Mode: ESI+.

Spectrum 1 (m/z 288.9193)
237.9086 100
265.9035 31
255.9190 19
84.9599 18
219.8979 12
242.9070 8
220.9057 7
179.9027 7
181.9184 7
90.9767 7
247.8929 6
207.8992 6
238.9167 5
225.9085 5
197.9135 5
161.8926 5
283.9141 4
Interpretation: Reads as inorganic or metal-containing ion. Eluted at 13.3 min.

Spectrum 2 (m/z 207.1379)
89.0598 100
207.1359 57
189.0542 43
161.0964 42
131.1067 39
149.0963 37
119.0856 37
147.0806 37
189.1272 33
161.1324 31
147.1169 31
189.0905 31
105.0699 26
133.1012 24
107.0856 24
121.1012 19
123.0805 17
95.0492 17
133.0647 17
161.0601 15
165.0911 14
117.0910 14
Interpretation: Losses from the precursor: H2O to 189.1272, CH2O2 to 161.1324, C2H6O to 161.0964, C2H4O2 to 147.1169. Low-mass fragments fit 161.1324 C12H17+, 149.0963 C10H13O+, 147.1169 C11H15+, 133.1012 C10H13+, 123.0805 C8H11O+, 121.1012 C9H13+, 119.0856 C9H11+, 107.0856 C8H11+, 105.0699 C8H9+, 95.0492 C6H7O+, 89.0598 C4H9O2+. Possible markers: 89.0598 (polyethylene glycol unit). No formula scored well. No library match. Eluted at 14.0 min.

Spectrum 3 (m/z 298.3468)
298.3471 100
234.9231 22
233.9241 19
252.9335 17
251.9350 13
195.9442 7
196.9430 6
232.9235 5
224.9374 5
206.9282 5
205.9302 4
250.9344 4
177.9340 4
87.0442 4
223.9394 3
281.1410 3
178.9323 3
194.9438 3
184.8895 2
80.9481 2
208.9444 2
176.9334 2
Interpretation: Reads as inorganic or metal-containing ion. Eluted at 13.1 min.

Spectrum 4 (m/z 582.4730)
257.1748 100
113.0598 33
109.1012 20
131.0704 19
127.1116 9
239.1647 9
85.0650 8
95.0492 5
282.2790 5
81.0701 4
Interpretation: Ranked ion formulas (unconfirmed): C34H64NO6+, score 0.89. Top candidate: [M+NH4]+ of C34H60O6. Under C34H64NO6+: peaks explained: 282.2790 C18H36NO+, 257.1748 C14H25O4+, 239.1647 C14H23O3+, 131.0704 C6H11O3+, 127.1116 C8H15O+, 113.0598 C6H9O2+, 109.1012 C8H13+, 95.0492 C6H7O+, 85.0650 C5H9O+, 81.0701 C6H9+. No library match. Eluted at 12.8 min.

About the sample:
Source given for the study: environmental samples
Acquired on: Q Exactive
Study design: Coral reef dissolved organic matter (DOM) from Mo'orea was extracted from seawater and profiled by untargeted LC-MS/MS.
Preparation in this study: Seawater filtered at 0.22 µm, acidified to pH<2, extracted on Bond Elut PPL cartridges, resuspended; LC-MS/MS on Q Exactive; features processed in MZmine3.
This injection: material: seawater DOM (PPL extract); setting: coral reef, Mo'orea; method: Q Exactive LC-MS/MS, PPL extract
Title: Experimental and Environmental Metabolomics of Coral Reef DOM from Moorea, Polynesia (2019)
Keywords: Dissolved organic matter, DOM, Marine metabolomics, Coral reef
